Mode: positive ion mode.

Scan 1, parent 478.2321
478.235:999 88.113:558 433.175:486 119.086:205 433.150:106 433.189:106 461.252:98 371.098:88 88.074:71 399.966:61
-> Neutral losses: C2H7N to 433.175. Fragments with one fitting formula: 88.113 C5H14N+. Eluted at 1.0 min.

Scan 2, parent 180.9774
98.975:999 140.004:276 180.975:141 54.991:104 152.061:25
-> Reads as inorganic or metal-containing ion. Eluted at 0.9 min.

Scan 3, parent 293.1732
149.022:999[C8H5O3+] 293.171:506 256.971:196 237.111:196[C13H17O4+] 223.097:130[C12H15O4+] 102.131:104 219.101:91[C13H15O3+] 256.956:56 167.037:55 153.058:53
-> C17H25O4+; most likely C17H24O4 as [M+H]+. No structure assigned. Class: Benzene and substituted derivatives. Eluted at 1.4 min.
Chance of each structure for C17H24O4 [M+H]+: 1-O-butyl 2-O-pentyl benzene-1,2-dicarboxylate, CCCCCOC(=O)c1ccccc1C(=O)OCCCC (0.05); monoisononyl phthalate, CC(C)CCCCCCOC(=O)c1ccccc1C(=O)O (0.04); 2-nonoxycarbonylbenzoic acid, CCCCCCCCCOC(=O)c1ccccc1C(=O)O (0.03); none of these (0.88)

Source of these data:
Organism or sample type: Mus musculus
Sample metadata: material: lipid standards; run type: standard; strain: C57BL/6
Study: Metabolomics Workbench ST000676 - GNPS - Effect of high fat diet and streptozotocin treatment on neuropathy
